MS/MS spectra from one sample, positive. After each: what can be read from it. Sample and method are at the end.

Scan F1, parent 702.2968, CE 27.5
85.0290	9	C4H5O2+
129.0701	3
131.0858	5	C10H11+
141.0702	3
145.0494	4
157.0648	3
159.0805	4	C11H11O+
174.0675	10
189.0909	20	C12H13O2+
201.0912	7	C13H13O2+
219.1015	100	C13H15O3+
237.1119	3
-> [M+NH4]+ of C32H44O16; a weak lead is COc1cc(C2c3cc(O)c(OC)cc3CC(CO)C2COC2OC(CO)C(O)C(O)C2OC2OC(CO)C(O)C(O)C2O)ccc1O or something close to it.
Candidates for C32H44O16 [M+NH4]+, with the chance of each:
- COc1cc(C2c3cc(O)c(OC)cc3CC(CO)C2COC2OC(CO)C(O)C(O)C2OC2OC(CO)C(O)C(O)C2O)ccc1O, p=0.13
- Clemastanin B, COc1cc(CC2COC(c3ccc(OC4OC(CO)C(O)C(O)C4O)c(OC)c3)C2CO)ccc1OC1OC(CO)C(O)C(O)C1O, p=0.08
- not listed, p=0.79

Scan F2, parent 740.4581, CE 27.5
67.0551	31	C5H7+
79.0549	27	C6H7+
81.0706	33	C6H9+
93.0704	39	C7H9+
95.0861	38	C7H11+
107.0860	25	C8H11+
121.1015	15	C9H13+
135.1169	33	C10H15+
145.1013	17	C11H13+
163.1118	34	C11H15O+
227.1277	43	C12H19O4+
283.1539	52	C15H23O5+
335.2579	100	C21H35O3+
543.3681	78	C33H51O6+ (C6H15NO6 lost)
-> Best ion formula, uncertain: C39H66NO12+.

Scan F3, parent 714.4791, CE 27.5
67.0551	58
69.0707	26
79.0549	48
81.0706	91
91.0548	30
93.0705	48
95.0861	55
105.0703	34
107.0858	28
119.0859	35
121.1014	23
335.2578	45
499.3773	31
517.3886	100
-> Small ions: 121.1014 C9H13+, 119.0859 C9H11+, 107.0858 C8H11+, 105.0703 C8H9+, 95.0861 C7H11+, 93.0705 C7H9+, 91.0548 C7H7+. Commonly read as 91.0548 (benzyl or tropylium), though other structures fit. No formula scored well. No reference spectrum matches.

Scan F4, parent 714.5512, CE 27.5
67.0551	11	C5H7+
79.0549	11	C6H7+
81.0705	11	C6H9+
91.0548	10	C7H7+
93.0704	10	C7H9+
94.0657	18	C6H8N+
95.0736	9
95.0861	9	C7H11+
262.2530	100	C18H32N+
504.4786	9	C33H62NO2+
516.4776	46	C34H62NO2+ (C6H14O7 lost)
518.4938	9	C34H64NO2+ (C6H12O7 lost)
534.4879	30	C34H64NO3+ (C6H12O6 lost)
696.5408	11	C40H74NO8+ (H2O lost)
-> Tentatively the lipid HexCer 34:2;O3 (C40H75NO9, [M+H]+).

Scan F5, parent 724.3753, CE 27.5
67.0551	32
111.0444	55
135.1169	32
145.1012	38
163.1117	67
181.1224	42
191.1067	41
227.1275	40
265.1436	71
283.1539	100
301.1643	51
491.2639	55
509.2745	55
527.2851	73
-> Small ions: 163.1117 C11H15O+, 145.1012 C11H13+, 135.1169 C10H15+, 111.0444 C6H7O2+. No formula scored well. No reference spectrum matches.

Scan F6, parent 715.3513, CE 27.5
67.0548	1	C5H7+
84.9268	1
163.8479	1
185.0415	1	C6H10NaO5+
331.1031	1	C14H19O9+
347.0956	3	C12H20NaO10+
363.0896	2	C12H20NaO11+
437.1297	1	C17H25O13+
493.1528	3	C18H30NaO14+
507.1712	1	C21H31O14+
535.1926	1
549.2103	1
553.2977	13	C27H46NaO10+ (C6H10O5 lost)
715.3509	100	C33H56NaO15+ precursor
-> Ion C33H56NaO15+, likely [M+Na]+ of C33H56O15; structure open.

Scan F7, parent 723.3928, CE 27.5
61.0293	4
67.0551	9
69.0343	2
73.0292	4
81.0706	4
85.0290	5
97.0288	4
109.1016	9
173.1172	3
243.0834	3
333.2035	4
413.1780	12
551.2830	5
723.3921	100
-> Small ions: 173.1172 C9H17O3+, 109.1016 C8H13+, 97.0288 C5H5O2+, 85.0290 C4H5O2+. No formula scored well. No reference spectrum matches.

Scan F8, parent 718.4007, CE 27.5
57.0344	8	C3H5O+
69.0342	15	C4H5O+
72.0816	9	C4H10N+
85.0290	27	C4H5O2+
97.0288	10	C5H5O2+
98.0969	29	C6H12N+
123.0443	31	C7H7O2+
142.1226	26	C8H16NO+
163.0754	16	C10H11O2+
376.2845	8	C23H38NO3+
394.2946	17	C23H40NO4+
538.3387	8	C29H48NO8+ (C6H12O6 lost)
556.3478	66	C29H50NO9+ (C6H10O5 lost)
718.4002	100	C35H60NO14+ precursor
-> Best ion formula, uncertain: C35H60NO14+.

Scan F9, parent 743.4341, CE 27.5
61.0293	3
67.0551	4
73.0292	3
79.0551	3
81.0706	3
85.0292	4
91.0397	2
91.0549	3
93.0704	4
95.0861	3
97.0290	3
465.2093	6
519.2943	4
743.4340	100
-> Small ions: 97.0290 C5H5O2+, 95.0861 C7H11+, 93.0704 C7H9+, 91.0549 C7H7+. Commonly read as 91.0549 (benzyl or tropylium), though other structures fit. No formula scored well. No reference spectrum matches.

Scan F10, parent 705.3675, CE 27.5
381.2613	8	C20H38NaO5+
543.3141	98	C26H48NaO10+ (C6H10O5 lost)
544.3176	5
705.3668	100	C32H58NaO15+ precursor
-> Best ion formula, uncertain: C32H58NaO15+.

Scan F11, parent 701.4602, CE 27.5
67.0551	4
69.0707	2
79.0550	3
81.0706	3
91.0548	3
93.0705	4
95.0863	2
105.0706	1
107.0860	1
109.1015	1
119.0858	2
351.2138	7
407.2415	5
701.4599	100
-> Small ions: 119.0858 C9H11+, 109.1015 C8H13+, 107.0860 C8H11+, 93.0705 C7H9+, 91.0548 C7H7+. Commonly read as 91.0548 (benzyl or tropylium), though other structures fit. No formula scored well. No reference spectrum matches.

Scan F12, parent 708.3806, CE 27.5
67.0551	7	C5H7+
79.0549	7	C6H7+
81.0706	9	C6H9+
93.0705	10	C7H9+
95.0861	7	C7H11+
105.0704	10	C8H9+
119.0859	7	C9H11+
131.0857	8	C10H11+
133.1014	8	C10H13+
145.1012	7	C11H13+
147.1169	7	C11H15+
275.2007	40	C18H27O2+
349.2374	100	C21H33O4+
367.2480	33	C21H35O5+
-> [M+NH4]+ of C33H54O15; a weak lead is CCC=CCC1C(=O)C=CC1CCCCCCCC(=O)OC(CO)COC1OC(COC2OC(CO)C(O)C(O)C2O)C(O)C(O)C1O or something close to it.
Candidates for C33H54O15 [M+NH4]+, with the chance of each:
- CCC=CCC1C(=O)C=CC1CCCCCCCC(=O)OC(CO)COC1OC(COC2OC(CO)C(O)C(O)C2O)C(O)C(O)C1O, p=0.05
- CCC=CCC1C(=O)C=CC1CCCCCCCC(=O)OCC(O)COC1OC(COC2OC(CO)C(O)C(O)C2O)C(O)C(O)C1O (in silico), p=0.05
- not listed, p=0.90

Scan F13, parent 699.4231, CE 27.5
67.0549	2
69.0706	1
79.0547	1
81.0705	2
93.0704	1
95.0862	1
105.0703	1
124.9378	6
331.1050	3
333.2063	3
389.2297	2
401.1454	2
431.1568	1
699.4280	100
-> Small ions: 105.0703 C8H9+, 93.0704 C7H9+, 79.0547 C6H7+. No formula scored well. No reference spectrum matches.

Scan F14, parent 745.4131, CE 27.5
61.0293	4	C2H5O2+
67.0550	4	C5H7+
79.0549	4	C6H7+
81.0705	4	C6H9+
85.0291	3	C4H5O2+
93.0705	4	C7H9+
95.0860	4	C7H11+
97.0289	3	C5H5O2+
135.1168	3	C10H15+
163.1121	4	C11H15O+
249.1095	9	C12H18NaO4+
467.1888	11	C21H32NaO10+
519.2928	4	C27H44NaO8+
745.4124	100	C39H62NaO12+ precursor
-> Ion C39H62NaO12+, likely [M+Na]+ of C39H62O12; structure open.

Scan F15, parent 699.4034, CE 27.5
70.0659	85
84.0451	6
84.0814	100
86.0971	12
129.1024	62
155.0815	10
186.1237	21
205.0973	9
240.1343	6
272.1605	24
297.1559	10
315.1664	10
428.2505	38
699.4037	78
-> Small ions: 155.0815 C7H11N2O2+, 129.1024 C6H13N2O+, 86.0971 C5H12N+, 84.0814 C5H10N+. Commonly read as 84.0814 (lysine or pipecolate immonium), though other structures fit. No formula scored well. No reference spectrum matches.

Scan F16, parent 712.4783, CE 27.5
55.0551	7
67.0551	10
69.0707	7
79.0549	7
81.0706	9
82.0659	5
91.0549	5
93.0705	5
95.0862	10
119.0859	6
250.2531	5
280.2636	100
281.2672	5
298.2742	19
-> Small ions: 119.0859 C9H11+, 95.0862 C7H11+, 93.0705 C7H9+. Formula candidates: C42H66NO8+ (60% of fragment height). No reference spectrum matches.

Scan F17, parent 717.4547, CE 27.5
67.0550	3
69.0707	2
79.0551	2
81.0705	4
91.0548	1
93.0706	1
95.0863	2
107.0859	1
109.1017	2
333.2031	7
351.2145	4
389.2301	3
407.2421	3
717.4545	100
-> Small ions: 109.1017 C8H13+, 107.0859 C8H11+, 91.0548 C7H7+. Commonly read as 91.0548 (benzyl or tropylium), though other structures fit. No formula scored well. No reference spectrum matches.

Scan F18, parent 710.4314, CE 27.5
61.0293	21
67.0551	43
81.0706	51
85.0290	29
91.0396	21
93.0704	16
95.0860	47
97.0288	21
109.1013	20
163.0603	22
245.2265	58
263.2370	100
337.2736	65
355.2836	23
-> Small ions: 163.0603 C6H11O5+, 109.1013 C8H13+, 97.0288 C5H5O2+, 95.0860 C7H11+, 93.0704 C7H9+, 91.0396 C3H7O3+, 85.0290 C4H5O2+. Commonly read as 163.0603 (hexose oxonium), though other structures fit. Formula candidates: C34H64NO14+ (76% of fragment height). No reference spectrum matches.

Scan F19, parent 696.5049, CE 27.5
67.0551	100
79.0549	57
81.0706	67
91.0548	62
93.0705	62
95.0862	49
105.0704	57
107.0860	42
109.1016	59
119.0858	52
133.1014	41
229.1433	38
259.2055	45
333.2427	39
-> Small ions: 133.1014 C10H13+, 119.0858 C9H11+, 109.1016 C8H13+, 107.0860 C8H11+, 105.0704 C8H9+, 95.0862 C7H11+, 93.0705 C7H9+, 91.0548 C7H7+. Commonly read as 91.0548 (benzyl or tropylium), though other structures fit. No formula scored well. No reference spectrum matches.

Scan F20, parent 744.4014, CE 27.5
67.0551	39	C5H7+
79.0550	21	C6H7+
81.0706	51	C6H9+
91.0548	21	C7H7+
93.0704	32	C7H9+
95.0861	19	C7H11+
107.0859	19	C8H11+
133.1013	17	C10H13+
159.1171	20	C12H15+
177.1275	18	C12H17O+
269.1748	100	C15H25O4+
275.2003	20	C18H27O2+
349.2375	69	C21H33O4+
367.2480	64	C21H35O5+
-> Ion C33H62NO17+, likely [M+NH4]+ of C33H58O17; structure open.

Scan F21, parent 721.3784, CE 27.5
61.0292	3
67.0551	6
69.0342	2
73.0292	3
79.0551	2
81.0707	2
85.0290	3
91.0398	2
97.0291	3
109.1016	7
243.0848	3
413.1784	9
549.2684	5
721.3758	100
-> Small ions: 109.1016 C8H13+, 85.0290 C4H5O2+. No formula scored well. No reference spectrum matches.

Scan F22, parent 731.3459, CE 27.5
203.0523	2	C6H12NaO6+
259.0795	2	C9H16NaO7+
331.1013	1	C12H20NaO9+
347.0941	3	C12H20NaO10+
365.1064	4	C12H22NaO11+
407.2406	2	C21H36NaO6+
421.1324	2	C15H26NaO12+
441.2122	1	C22H33O9+
493.1532	2	C18H30NaO14+
569.2936	11	C27H46NaO11+ (C6H10O5 lost)
570.2996	1
603.2631	3	C26H44NaO14+ (C7H12O2 lost)
661.2679	1	C28H46NaO16+ (C5H10 lost)
731.3458	100	C33H56NaO16+ precursor
-> Ion C33H56NaO16+, likely [M+Na]+ of C33H56O16; structure open.

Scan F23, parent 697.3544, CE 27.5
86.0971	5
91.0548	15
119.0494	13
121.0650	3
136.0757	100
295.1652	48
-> Small ions: 136.0757 C8H10NO+, 91.0548 C7H7+. Commonly read as 136.0757 (tyrosine immonium), though other structures fit. Formula candidates: C34H53N2O13+ (89% of fragment height). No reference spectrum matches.

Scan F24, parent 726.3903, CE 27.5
67.0550	17	C5H7+
79.0549	16	C6H7+
81.0705	47	C6H9+
85.0290	11	C4H5O2+
91.0547	13	C7H7+
93.0704	13	C7H9+
95.0860	13	C7H11+
105.0703	15	C8H9+
109.0651	21	C7H9O+
119.0857	15	C9H11+
147.1167	12	C11H15+
275.2005	30	C18H27O2+
349.2372	100	C21H33O4+
367.2477	76	C21H35O5+
-> Ion C33H60NO16+, likely [M+NH4]+ of C33H56O16; structure open.

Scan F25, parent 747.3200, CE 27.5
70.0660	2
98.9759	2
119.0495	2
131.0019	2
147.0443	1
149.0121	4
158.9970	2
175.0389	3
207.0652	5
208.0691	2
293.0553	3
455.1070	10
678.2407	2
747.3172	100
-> No formula scored well. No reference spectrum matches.

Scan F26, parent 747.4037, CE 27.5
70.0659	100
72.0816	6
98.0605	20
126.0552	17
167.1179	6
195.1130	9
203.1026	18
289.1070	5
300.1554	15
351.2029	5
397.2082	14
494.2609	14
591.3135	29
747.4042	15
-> Small ions: 167.1179 C9H15N2O+, 126.0552 C6H8NO2+, 98.0605 C5H8NO+. No formula scored well. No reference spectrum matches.

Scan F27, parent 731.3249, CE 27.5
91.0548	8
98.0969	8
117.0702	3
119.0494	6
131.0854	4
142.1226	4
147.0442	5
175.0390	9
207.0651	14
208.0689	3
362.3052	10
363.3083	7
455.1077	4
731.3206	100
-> Small ions: 142.1226 C8H16NO+, 131.0854 C10H11+, 117.0702 C9H9+, 98.0969 C6H12N+, 91.0548 C7H7+. Commonly read as 91.0548 (benzyl or tropylium), though other structures fit. No formula scored well. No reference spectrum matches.

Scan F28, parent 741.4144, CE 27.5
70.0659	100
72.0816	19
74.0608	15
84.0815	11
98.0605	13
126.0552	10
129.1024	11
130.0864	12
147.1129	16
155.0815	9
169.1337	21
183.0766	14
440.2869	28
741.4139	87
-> Small ions: 169.1337 C9H17N2O+, 155.0815 C7H11N2O2+, 147.1129 C6H15N2O2+, 130.0864 C6H12NO2+, 129.1024 C6H13N2O+, 126.0552 C6H8NO2+, 98.0605 C5H8NO+. No formula scored well. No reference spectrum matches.

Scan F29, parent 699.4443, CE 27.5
55.0551	1	C4H7+
67.0550	2	C5H7+
69.0706	2	C5H9+
79.0549	2	C6H7+
81.0706	3	C6H9+
91.0548	2	C7H7+
93.0704	2	C7H9+
95.0862	1	C7H11+
105.0702	1	C8H9+
107.0861	1	C8H11+
119.0863	1	C9H11+
333.2035	9	C18H30NaO4+
389.2292	5	C21H34NaO5+
699.4437	100	C39H64NaO9+ precursor
-> Best ion formula, uncertain: C39H64NaO9+.

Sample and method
Species named by the depositors: Pinellia ternata
MS platform: Q Exactive
Project: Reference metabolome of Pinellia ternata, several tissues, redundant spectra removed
